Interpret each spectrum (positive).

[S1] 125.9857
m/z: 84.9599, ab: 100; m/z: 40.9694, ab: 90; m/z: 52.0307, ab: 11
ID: Reads as inorganic or metal-containing ion. RT 289 s.

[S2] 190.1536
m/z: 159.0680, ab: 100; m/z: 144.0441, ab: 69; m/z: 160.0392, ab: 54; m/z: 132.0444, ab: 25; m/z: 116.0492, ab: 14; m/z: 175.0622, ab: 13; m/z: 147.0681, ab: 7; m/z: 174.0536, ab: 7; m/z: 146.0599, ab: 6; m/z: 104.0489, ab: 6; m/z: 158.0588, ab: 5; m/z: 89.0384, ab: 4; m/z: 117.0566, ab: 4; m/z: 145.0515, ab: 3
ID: No confident match or formula. RT 290 s.

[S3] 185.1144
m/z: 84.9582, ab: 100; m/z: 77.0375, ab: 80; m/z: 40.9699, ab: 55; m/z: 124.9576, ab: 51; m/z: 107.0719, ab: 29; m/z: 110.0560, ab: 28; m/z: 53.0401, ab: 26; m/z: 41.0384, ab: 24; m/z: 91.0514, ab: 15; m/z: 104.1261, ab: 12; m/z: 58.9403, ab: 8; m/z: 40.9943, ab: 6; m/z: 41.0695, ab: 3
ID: Reads as inorganic or metal-containing ion. A better scan would help confirm this. RT 299 s.

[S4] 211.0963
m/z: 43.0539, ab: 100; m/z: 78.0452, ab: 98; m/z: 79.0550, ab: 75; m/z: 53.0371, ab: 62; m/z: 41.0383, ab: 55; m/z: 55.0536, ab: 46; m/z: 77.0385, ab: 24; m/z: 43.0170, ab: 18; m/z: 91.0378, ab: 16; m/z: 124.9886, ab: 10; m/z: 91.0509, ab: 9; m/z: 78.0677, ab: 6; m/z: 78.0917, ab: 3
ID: Mass differences fit C5H8O4 to 79.0550. Assigned ions: 79.0550 C6H7+, 43.0539 C3H7+, 41.0383 C3H5+. Ion formula probably C11H15O4+. RT 299 s.

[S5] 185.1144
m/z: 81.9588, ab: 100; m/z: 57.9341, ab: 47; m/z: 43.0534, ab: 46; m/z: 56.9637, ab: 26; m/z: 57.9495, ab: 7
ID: Reads as inorganic or metal-containing ion. A better scan would help confirm this. RT 295 s.

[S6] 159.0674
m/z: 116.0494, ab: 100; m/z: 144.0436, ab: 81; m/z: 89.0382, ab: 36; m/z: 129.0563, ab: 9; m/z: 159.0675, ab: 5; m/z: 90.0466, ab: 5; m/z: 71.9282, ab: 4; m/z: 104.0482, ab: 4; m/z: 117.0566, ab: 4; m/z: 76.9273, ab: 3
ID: Low-mass fragments fit 116.0494 C8H6N+, 89.0382 C7H5+. RT 291 s.

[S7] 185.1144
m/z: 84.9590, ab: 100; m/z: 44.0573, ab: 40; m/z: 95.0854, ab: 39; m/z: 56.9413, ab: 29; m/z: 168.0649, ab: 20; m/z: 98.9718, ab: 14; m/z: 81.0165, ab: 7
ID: Reads as inorganic or metal-containing ion. A better scan would help confirm this. RT 289 s.

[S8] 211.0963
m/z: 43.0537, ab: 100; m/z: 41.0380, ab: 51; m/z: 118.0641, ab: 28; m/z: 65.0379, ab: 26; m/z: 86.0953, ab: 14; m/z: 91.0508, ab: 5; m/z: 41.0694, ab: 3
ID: Mass differences fit C6H10O4 to 65.0379. Low-mass fragments fit 65.0379 C5H5+, 43.0537 C3H7+, 41.0380 C3H5+. RT 301 s.

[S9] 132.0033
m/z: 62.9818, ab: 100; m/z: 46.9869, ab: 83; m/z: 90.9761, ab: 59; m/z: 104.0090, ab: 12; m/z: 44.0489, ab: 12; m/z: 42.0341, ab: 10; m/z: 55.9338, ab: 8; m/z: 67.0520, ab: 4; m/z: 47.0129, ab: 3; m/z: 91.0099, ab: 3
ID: Reads as inorganic or metal-containing ion. RT 301 s.

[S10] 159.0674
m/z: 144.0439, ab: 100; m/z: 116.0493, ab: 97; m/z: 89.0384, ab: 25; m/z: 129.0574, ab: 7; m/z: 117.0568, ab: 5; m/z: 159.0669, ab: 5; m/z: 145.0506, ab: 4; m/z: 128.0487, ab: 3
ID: Low-mass fragments fit 116.0493 C8H6N+, 89.0384 C7H5+. RT 284 s.

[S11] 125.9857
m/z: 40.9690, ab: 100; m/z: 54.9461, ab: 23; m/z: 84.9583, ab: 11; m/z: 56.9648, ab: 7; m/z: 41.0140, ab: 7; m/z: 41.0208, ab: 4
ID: Reads as inorganic or metal-containing ion. RT 289 s.

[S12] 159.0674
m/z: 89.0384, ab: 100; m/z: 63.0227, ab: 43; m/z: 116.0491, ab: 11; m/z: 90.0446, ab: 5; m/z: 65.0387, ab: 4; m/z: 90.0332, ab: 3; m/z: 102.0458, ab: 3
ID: Fragments: 65.0387 C5H5+, 63.0227 C5H3+. C8H7N4+; most likely C8H6N4 as [M+H]+. No structure assigned. RT 284 s.

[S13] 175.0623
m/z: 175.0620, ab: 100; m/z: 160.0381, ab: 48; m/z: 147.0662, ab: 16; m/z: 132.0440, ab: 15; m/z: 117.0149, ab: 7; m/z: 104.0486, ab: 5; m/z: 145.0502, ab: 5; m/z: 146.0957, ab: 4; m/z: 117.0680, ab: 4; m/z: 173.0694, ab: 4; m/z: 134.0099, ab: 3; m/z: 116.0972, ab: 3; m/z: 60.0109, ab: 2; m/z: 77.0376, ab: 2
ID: Low-mass fragments fit 104.0486 C7H6N+. Formula candidates: C8H7N4O+ (56% of fragment height). RT 286 s.

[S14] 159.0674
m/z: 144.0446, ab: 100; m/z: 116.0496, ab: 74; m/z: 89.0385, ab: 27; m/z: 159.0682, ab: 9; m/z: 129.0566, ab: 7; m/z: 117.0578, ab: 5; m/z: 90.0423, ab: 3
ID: Low-mass fragments fit 116.0496 C8H6N+, 89.0385 C7H5+. RT 285 s.

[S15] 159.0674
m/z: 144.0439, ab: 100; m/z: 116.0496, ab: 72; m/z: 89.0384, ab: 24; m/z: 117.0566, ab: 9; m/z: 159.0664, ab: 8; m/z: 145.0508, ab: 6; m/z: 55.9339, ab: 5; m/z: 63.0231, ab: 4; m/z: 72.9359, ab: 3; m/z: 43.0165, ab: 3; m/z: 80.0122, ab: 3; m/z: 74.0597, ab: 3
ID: Low-mass fragments fit 116.0496 C8H6N+, 89.0384 C7H5+. RT 288 s.

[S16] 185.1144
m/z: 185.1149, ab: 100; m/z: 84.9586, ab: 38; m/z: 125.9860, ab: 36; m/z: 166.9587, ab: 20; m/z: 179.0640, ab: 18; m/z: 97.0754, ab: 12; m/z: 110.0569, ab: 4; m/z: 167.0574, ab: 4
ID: Reads as inorganic or metal-containing ion. A better scan would help confirm this. RT 289 s.

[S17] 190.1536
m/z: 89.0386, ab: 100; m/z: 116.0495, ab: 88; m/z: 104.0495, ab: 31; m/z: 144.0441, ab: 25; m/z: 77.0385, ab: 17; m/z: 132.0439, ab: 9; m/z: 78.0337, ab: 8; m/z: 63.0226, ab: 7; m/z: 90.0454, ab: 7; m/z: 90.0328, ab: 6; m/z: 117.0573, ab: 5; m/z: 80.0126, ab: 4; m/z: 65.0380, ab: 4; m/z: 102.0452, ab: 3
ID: Not annotated. RT 290 s.

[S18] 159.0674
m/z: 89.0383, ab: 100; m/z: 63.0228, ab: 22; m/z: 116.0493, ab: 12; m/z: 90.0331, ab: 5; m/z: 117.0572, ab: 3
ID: Fragment formulas: 90.0331 C6H4N+, 63.0228 C5H3+. C8H7N4+; most likely C8H6N4 as [M+H]+. No structure assigned. RT 291 s.

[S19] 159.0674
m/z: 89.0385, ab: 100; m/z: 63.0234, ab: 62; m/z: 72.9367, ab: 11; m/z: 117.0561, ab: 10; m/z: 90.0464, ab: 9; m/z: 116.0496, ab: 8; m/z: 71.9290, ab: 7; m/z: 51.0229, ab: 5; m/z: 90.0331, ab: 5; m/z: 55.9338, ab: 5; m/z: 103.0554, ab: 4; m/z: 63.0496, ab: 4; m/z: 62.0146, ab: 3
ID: C8H7N4+; most likely C8H6N4 as [M+H]+. No structure assigned. RT 294 s.

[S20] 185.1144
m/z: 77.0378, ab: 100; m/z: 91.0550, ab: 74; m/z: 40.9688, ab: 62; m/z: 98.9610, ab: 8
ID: Reads as inorganic or metal-containing ion. A better scan would help confirm this. RT 299 s.

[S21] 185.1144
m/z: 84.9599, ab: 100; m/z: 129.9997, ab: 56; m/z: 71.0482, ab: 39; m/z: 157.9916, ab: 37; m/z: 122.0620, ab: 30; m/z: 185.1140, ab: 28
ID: Reads as inorganic or metal-containing ion. A better scan would help confirm this. RT 302 s.

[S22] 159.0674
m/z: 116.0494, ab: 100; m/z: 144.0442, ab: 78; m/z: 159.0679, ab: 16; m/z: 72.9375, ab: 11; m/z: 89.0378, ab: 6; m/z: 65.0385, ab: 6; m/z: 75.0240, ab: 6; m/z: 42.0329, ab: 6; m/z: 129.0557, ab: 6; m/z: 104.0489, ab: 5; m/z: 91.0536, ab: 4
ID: Low-mass fragments fit 116.0494 C8H6N+, 104.0489 C7H6N+, 89.0378 C7H5+, 65.0385 C5H5+, 42.0329 C2H4N+. RT 294 s.

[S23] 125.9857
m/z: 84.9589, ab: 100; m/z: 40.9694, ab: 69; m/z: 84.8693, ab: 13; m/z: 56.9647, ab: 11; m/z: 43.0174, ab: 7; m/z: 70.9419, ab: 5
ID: Reads as inorganic or metal-containing ion. RT 294 s.

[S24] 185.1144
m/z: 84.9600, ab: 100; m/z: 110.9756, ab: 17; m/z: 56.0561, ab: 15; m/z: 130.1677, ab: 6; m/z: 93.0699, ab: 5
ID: Reads as inorganic or metal-containing ion. A better scan would help confirm this. RT 295 s.

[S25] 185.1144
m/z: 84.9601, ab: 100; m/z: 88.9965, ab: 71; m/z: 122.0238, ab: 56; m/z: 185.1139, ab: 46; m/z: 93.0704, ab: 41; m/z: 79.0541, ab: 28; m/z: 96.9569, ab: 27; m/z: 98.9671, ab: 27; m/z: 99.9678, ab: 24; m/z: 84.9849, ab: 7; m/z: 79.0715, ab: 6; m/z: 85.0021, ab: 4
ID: Reads as inorganic or metal-containing ion. A better scan would help confirm this. RT 297 s.

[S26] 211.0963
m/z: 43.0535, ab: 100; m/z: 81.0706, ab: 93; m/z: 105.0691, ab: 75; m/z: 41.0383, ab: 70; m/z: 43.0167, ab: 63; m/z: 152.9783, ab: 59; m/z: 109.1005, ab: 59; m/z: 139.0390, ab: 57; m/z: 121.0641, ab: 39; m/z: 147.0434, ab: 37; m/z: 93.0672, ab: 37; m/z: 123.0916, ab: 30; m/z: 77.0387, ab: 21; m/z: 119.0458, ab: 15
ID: Assigned ions: 105.0691 C8H9+, 81.0706 C6H9+, 43.0535 C3H7+, 41.0383 C3H5+. C11H15O4+; most likely C11H14O4 as [M+H]+. No structure assigned. RT 299 s.

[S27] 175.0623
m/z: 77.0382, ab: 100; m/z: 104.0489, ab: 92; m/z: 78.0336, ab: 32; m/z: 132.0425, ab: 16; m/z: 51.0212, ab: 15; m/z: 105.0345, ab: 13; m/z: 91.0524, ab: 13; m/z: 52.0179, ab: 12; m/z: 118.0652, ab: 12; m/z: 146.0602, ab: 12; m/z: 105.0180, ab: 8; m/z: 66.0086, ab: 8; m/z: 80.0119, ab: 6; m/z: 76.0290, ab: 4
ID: Low-mass fragments fit 118.0652 C8H8N+, 104.0489 C7H6N+, 78.0336 C5H4N+, 52.0179 C3H2N+. Formula candidates: C8H7N4O+ (54% of fragment height). RT 286 s.

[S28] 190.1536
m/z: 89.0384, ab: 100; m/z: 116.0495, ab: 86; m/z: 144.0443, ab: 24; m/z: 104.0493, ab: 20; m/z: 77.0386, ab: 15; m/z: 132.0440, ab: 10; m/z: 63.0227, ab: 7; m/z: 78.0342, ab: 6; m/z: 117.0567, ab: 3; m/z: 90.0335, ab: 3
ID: Not annotated. RT 286 s.

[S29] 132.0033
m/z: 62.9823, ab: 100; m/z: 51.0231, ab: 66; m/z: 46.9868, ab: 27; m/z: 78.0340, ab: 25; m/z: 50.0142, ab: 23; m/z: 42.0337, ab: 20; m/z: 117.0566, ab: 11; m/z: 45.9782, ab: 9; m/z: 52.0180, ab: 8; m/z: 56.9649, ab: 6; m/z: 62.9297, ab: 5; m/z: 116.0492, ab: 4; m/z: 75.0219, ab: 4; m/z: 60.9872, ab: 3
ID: Reads as inorganic or metal-containing ion. A better scan would help confirm this. RT 283 s.

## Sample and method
Sample origin: Aspergillus section Flavi
Acquired on: Agilent Quadrupole Time-of-Flight LC/MS
Preparation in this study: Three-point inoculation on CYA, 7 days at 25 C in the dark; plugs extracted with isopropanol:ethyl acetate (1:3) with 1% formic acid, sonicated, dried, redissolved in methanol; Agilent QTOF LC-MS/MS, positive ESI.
Sample metadata: extract: isopropanol:ethyl acetate (1:3) with 1% formic acid; material: agar culture plugs; medium: Czapek yeast agar (CYA); time: 7 days
Title: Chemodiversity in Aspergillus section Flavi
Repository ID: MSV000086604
